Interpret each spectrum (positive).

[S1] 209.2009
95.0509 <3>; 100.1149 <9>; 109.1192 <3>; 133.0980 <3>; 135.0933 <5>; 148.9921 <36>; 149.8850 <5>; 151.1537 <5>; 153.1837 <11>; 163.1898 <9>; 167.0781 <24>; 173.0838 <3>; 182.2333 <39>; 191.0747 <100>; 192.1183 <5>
The ion is C13H25N2+. This scan alone may not settle the call. Some main peaks are unassigned, so the spectrum may be mixed. Elutes at 89.1 min.

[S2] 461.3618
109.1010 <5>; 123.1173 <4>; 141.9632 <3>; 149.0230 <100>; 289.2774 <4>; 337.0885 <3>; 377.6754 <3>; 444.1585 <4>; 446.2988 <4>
Likely formula C29H48O4 ([M+H]+, ion C29H49O4+). Class: Benzene and substituted derivatives. Elutes at 89.3 min.
Peak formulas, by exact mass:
109.1010 C8H13+
123.1173 C9H15+
149.0230 C8H5O3+
Structure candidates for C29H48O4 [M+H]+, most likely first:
0.19 1-O-decyl 2-O-undecyl benzene-1,2-dicarboxylate, CCCCCCCCCCCOC(=O)c1ccccc1C(=O)OCCCCCCCCCC
0.07 2-henicosoxycarbonylbenzoic acid, CCCCCCCCCCCCCCCCCCCCCOC(=O)c1ccccc1C(=O)O
0.03 1-O-decyl 2-O-(9-methyldecyl) benzene-1,2-dicarboxylate, CCCCCCCCCCOC(=O)c1ccccc1C(=O)OCCCCCCCCC(C)C
0.71 not listed

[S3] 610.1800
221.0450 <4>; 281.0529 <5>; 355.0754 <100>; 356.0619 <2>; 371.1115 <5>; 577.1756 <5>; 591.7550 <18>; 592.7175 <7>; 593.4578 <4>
Likely siloxane background ion. This scan alone may not settle the call. Elutes at 89.7 min.

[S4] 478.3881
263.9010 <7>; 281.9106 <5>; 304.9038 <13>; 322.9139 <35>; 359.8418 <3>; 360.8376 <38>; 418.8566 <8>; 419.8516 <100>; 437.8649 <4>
Ion formula probably C29H52NO4+. This scan alone may not settle the call. Some main peaks are unassigned, so the spectrum may be mixed. Elutes at 89.9 min.

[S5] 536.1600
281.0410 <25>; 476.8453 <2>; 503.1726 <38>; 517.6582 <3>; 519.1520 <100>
Likely siloxane background ion. This scan alone may not settle the call. Elutes at 90.0 min.

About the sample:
Sample origin: Homo sapiens
Instrument: LTQ Orbitrap Velos
Sample metadata: time: 48 h; treatment: icMERS-CoV infection; material: primary lung fibroblasts; method: lipidomics LC-MS/MS, HSST3 column, positive mode
Project: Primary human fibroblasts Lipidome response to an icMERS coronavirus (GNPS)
